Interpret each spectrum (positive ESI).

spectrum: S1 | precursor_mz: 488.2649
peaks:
(73.066, 397) = C4H9O+
(89.061, 262)
(101.060, 999) = C5H9O2+
(109.101, 210) = C8H13+
(117.055, 258) = C5H9O3+
(135.081, 261) = C9H11O+
(157.101, 188) = C12H13+
(185.133, 541) = C14H17+
(211.112, 320) = C15H15O+
(213.128, 880) = C15H17O+
(237.127, 204)
(239.108, 260) = C16H15O2+
(241.123, 506) = C16H17O2+
(253.122, 223)
(255.138, 285) = C17H19O2+
(263.106, 194)
(265.122, 251) = C18H17O2+
(279.232, 216) = C18H31O2+
(281.117, 243)
(306.149, 194)
(318.148, 229) = C18H22O5+•
(336.159, 220) = C18H24O6+•
Call: Tentative composition C27H38NO7+. Estimated probability 0.68. Retention time: 744 s.

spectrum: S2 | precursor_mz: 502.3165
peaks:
(76.040, 131) = C2H6NO2+
(89.061, 119)
(101.060, 116) = C5H9O2+
(124.040, 128) = C6H6NO2+
(183.117, 124) = C14H15+
(185.133, 216) = C14H17+
(211.112, 999) = C15H15O+
(212.118, 402)
(213.127, 268) = C15H17O+
(239.107, 157) = C16H15O2+
(241.122, 123) = C16H17O2+
(253.122, 99) = C17H17O2+
(265.123, 122) = C18H17O2+
(318.150, 281)
(336.160, 253) = C18H24O6+•
(339.267, 116)
(346.143, 97)
(364.155, 145)
(406.164, 194)
(414.300, 182) = C26H40NO3+
(424.175, 402)
(425.178, 145)
Call: Tentative composition C29H44NO6+. This ion alone may not settle the call. Estimated probability 0.61. Retention time: 744 s.

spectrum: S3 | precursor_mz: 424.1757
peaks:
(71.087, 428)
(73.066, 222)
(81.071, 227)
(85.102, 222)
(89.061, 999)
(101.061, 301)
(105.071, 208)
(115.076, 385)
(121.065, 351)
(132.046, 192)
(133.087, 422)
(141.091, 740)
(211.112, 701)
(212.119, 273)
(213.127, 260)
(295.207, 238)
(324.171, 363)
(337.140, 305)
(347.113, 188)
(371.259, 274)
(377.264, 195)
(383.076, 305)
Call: By mass alone: 141.091 C8H13O2+, 133.087 C6H13O3+, 121.065 C8H9O+, 115.076 C6H11O2+, 105.071 C8H9+, 101.061 C5H9O2+, 89.061 C4H9O2+, 85.102 C6H13+, 81.071 C6H9+, 71.087 C5H11+. Retention time: 745 s.

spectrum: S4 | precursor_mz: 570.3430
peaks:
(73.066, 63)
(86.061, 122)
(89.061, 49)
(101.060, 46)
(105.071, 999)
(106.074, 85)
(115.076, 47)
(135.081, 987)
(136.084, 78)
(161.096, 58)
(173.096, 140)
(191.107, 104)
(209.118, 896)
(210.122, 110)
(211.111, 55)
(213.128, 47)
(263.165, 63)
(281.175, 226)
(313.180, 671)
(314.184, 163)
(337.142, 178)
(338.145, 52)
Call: By mass alone: 135.081 C9H11O+, 105.071 C8H9+, 86.061 C4H8NO+. Retention time: 746 s.

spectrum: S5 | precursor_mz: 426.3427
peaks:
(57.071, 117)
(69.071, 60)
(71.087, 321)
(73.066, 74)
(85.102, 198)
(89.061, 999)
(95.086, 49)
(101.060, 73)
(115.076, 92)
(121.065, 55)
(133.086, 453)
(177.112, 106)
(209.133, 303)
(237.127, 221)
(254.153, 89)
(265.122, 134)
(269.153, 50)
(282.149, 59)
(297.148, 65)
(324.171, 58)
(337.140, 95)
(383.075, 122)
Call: By mass alone: 133.086 C6H13O3+, 121.065 C8H9O+, 115.076 C6H11O2+, 101.060 C5H9O2+, 89.061 C4H9O2+, 85.102 C6H13+, 73.066 C4H9O+, 71.087 C5H11+, 69.071 C5H9+. Retention time: 747 s.

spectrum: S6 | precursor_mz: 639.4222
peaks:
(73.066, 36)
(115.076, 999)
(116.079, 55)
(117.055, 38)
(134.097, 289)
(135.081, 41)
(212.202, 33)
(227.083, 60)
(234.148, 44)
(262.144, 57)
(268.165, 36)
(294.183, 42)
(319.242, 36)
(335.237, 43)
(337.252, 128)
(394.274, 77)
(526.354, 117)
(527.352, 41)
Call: By mass alone: 134.097 C9H12N+, 115.076 C6H11O2+. Retention time: 747 s.

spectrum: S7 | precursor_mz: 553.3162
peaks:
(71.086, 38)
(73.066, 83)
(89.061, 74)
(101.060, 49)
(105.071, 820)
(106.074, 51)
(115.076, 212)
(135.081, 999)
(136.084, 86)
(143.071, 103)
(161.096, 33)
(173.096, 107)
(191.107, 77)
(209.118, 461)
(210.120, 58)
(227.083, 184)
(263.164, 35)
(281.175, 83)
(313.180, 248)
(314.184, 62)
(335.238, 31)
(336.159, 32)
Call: By mass alone: 143.071 C7H11O3+, 135.081 C9H11O+, 115.076 C6H11O2+, 105.071 C8H9+, 89.061 C4H9O2+, 73.066 C4H9O+. Retention time: 747 s.

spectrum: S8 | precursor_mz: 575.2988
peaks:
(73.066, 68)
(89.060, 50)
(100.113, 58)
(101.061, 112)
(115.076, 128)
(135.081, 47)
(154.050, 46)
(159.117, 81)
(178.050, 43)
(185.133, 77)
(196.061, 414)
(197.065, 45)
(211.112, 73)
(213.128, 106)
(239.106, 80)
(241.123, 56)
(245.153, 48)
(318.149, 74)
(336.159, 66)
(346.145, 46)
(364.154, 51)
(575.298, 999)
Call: By mass alone: 159.117 C12H15+, 135.081 C9H11O+, 115.076 C6H11O2+, 101.061 C5H9O2+, 100.113 C6H14N+, 89.060 C4H9O2+. Retention time: 748 s.

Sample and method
Sample origin: Fusarium fujikuroi
MS platform: Q Exactive
Treatment: conditioned medium of R. solanacearum ΔrmyA mutant (no ralsolamycin)
Material: culture extract
Medium: low-nitrogen ICI medium (6 mM NH4NO3)
Study: Fusarium
MassIVE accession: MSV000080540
